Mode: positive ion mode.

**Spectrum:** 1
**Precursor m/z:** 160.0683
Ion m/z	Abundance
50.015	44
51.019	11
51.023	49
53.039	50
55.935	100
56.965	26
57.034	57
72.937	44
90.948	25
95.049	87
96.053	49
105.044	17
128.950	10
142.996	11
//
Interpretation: C7H11O4+; most likely C7H10O4 as [M+H]+. No structure assigned. What was isolated is the M+1 isotope of that ion. Elutes at 4.4 min.

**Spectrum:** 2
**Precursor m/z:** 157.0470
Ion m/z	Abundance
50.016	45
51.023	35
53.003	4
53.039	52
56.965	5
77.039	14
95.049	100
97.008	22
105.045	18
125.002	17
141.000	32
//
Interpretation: By mass alone: 105.045 C6H5N2+. No confident formula. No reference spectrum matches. Elutes at 1.9 min.

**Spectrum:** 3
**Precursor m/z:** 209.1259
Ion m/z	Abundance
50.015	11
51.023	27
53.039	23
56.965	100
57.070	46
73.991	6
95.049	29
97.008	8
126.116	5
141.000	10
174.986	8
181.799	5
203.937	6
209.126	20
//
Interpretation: By mass alone: 57.070 C4H9+, 53.039 C4H5+. No confident formula. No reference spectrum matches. Elutes at 4.7 min.

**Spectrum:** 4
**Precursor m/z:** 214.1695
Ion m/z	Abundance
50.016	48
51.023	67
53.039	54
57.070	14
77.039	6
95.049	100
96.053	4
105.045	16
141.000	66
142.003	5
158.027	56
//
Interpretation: No confident formula. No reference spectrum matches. Elutes at 5.5 min.

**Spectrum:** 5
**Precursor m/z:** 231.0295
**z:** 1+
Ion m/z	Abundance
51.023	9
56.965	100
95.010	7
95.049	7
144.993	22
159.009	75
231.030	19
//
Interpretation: By mass alone: 51.023 C4H3+. No confident formula. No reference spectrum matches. Elutes at 2.8 min.

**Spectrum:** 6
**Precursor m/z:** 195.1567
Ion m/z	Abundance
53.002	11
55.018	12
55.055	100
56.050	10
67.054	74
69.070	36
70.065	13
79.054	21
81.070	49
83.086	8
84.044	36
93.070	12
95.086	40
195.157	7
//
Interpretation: Tentative composition C12H20NO+. What was isolated is the M+1 isotope of that ion. Elutes at 7.4 min.

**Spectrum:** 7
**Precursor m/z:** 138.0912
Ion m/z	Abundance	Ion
53.003	10	C3HO+ (C5H11N lost)
55.054	10	C4H7+ (C4H5NO lost)
55.935	17
56.965	100
57.935	12
61.947	9
65.039	65	C5H5+ (C3H7NO lost)
80.049	31	C5H6N+ (C3H6O lost)
109.052	81	C6H7NO+•
110.060	72	C6H8NO+ (C2H4 lost)
114.971	30
115.970	31
121.028	12
138.091	31	C8H12NO+ precursor
//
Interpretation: Ion formula C8H12NO+; adduct and structure open. This scan alone may not settle the call. Elutes at 4.5 min.

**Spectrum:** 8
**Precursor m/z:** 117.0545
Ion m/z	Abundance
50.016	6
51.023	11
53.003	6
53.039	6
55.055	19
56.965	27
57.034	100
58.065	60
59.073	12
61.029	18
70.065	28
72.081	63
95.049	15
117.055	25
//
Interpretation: Precursor loses C2H4O2 to 57.034. By mass alone: 61.029 C2H5O2+, 57.034 C3H5O+, 55.055 C4H7+, 53.039 C4H5+, 51.023 C4H3+. No confident formula. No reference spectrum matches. Elutes at 1.9 min.

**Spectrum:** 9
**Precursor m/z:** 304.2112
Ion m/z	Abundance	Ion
55.054	5	C4H7+
60.081	11	C3H10N+
85.028	100	C4H5O2+
177.187	5
304.213	47	C15H30NO5+ precursor
//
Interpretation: A weak lead: CAR 8:0;O, C15H29NO5, [M+H]+. Elutes at 6.6 min.

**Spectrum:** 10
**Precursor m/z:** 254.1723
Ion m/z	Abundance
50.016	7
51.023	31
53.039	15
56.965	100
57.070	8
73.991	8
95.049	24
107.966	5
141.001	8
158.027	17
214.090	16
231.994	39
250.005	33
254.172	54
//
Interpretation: By mass alone: 57.070 C4H9+, 53.039 C4H5+, 51.023 C4H3+. No confident formula. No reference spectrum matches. Elutes at 6.0 min.

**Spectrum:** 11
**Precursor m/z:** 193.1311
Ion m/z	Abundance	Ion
51.023	53	C4H3+ (C5H15N2NaO lost)
55.055	26	C4H7+ (C5H11N2NaO lost)
56.965	100
66.938	28
67.054	37	C5H7+ (C4H11N2NaO lost)
70.065	93	C4H8N+ (C5H10NNaO lost)
79.054	33	C6H7+ (C3H11N2NaO lost)
81.070	52	C6H9+ (C3H9N2NaO lost)
84.081	26	C5H10N+ (C4H8NNaO lost)
95.086	26	C7H11+ (C2H7N2NaO lost)
107.049	27
135.044	26
139.871	24
193.132	35	C9H18N2NaO+ precursor
//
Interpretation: C9H18N2NaO+; most likely C9H18N2O as [M+Na]+. No structure assigned. Another ion of the same compound would help confirm this. Elutes at 7.8 min.

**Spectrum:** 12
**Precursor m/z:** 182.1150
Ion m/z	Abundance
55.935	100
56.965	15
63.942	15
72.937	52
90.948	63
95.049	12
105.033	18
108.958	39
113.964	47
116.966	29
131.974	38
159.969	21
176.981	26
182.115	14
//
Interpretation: No confident formula. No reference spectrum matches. Elutes at 5.0 min.

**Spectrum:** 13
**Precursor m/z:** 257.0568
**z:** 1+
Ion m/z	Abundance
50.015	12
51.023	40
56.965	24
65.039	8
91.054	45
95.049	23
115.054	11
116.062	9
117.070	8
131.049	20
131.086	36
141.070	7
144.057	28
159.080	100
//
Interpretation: Precursor loses H3PO4 to 159.080. Formula candidates: C11H14O5P+, score 0.80. If right, neutral C11H13O5P, [M+H]+. Under C11H14O5P+: fragment formulas: 159.080 C11H11O+, 141.070 C11H9+, 131.086 C10H11+, 131.049 C9H7O+, 117.070 C9H9+, 115.054 C9H7+, 95.049 C6H7O+, 91.054 C7H7+, 65.039 C5H5+, 51.023 C4H3+. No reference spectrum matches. Elutes at 8.7 min.

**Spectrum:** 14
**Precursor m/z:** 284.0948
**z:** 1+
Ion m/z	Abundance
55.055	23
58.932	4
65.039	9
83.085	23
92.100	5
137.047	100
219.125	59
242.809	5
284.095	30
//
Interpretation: Formula candidates: C13H18NO4S+, score 0.81. If right, neutral C13H17NO4S, [M+H]+. Under C13H18NO4S+: peaks explained: 83.085 C6H11+, 65.039 C5H5+, 55.055 C4H7+. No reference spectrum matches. Elutes at 4.0 min.

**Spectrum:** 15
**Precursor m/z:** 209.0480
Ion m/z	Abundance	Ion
50.016	18	C4H2+•
51.023	22	C4H3+ (C3H10O5S lost)
53.039	9	C4H5+ (C3H8O5S lost)
55.018	79	C3H3O+ (C4H10O4S lost)
56.965	65
57.070	38	C4H9+ (C3H4O5S lost)
58.995	7	C2H3S+ (C5H10O5 lost)
77.006	10	C2H5OS+ (C5H8O4 lost)
87.044	100	C4H7O2+ (C3H6O3S lost)
95.049	28	C6H7O+ (CH6O4S lost)
105.000	43	C3H5O2S+ (C4H8O3 lost)
119.016	9	C4H7O2S+ (C3H6O3 lost)
141.000	18	C6H5O2S+ (CH8O3 lost)
174.985	6
//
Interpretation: Tentative composition C7H13O5S+. The call may need more than this one scan. Elutes at 2.8 min.
Chance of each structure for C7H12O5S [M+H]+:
  12% COC(=O)CCS(=O)CCC(=O)O (in silico)
  88% something else

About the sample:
Species: Homo sapiens
Mass spectrometer: Q Exactive
Study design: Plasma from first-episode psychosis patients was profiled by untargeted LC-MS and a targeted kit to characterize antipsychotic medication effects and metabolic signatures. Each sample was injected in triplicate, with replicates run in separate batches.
Clinical group: first episode psychosis
Material: plasma
Title: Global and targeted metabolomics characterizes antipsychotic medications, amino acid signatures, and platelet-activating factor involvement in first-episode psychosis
